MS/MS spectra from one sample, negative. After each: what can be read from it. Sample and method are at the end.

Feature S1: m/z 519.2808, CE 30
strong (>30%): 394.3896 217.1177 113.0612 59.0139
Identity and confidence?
Best ion formula, uncertain: C25H43O11-. This scan alone may not settle the call. The spectrum may be mixed. Elutes at 1008 s.

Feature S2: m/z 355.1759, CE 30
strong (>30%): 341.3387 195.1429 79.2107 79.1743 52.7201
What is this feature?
Best ion formula, uncertain: C18H27O7-. This scan alone may not settle the call. Much of the strong signal is not assigned to this ion. The spectrum may be mixed. Elutes at 1008 s.

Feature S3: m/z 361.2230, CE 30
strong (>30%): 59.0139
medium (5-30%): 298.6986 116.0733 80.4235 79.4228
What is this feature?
Best ion formula, uncertain: C18H33O7-. The spectrum may be mixed. Elutes at 1008 s.

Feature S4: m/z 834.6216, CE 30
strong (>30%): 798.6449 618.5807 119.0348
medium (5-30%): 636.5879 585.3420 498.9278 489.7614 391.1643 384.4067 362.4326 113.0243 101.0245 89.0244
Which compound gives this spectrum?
Losses from the precursor: HCl to 798.6449. A weak lead: HexCer 40:1;O3, C46H89NO9, [M+Cl]-. Elutes at 1008 s.

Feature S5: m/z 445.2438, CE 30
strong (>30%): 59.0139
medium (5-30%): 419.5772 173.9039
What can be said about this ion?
Best ion formula, uncertain: C22H37O9-. This scan alone may not settle the call. The spectrum may be mixed. Elutes at 1008 s.

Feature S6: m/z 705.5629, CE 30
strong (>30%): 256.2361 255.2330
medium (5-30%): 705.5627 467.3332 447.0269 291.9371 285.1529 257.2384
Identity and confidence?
Likely the lipid PE O-34:0 (C39H80NO7P, [M-H]-). The selected precursor is its M+1 isotope peak. Elutes at 1008 s.

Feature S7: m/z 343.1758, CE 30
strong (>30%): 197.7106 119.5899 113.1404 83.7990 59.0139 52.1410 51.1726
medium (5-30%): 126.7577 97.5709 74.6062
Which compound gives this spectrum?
Best ion formula, uncertain: C17H27O7-. Much of the strong signal is not assigned to this ion. The spectrum may be mixed. Elutes at 1008 s.

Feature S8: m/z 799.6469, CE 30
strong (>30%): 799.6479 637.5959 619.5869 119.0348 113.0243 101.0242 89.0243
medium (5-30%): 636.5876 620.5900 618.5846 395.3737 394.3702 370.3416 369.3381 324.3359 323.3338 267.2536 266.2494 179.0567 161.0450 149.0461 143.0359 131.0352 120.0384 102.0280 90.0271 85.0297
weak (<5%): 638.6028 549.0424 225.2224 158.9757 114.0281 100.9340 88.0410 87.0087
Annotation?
Losses from the precursor: C6H10O5 to 637.5959. No confident formula. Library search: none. Elutes at 1008 s.

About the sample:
Mass spectrometer: Thermo Orbitrap ID-X Tribrid
Method: negative mode lipidomics, C18
Run type: pooled QC
Run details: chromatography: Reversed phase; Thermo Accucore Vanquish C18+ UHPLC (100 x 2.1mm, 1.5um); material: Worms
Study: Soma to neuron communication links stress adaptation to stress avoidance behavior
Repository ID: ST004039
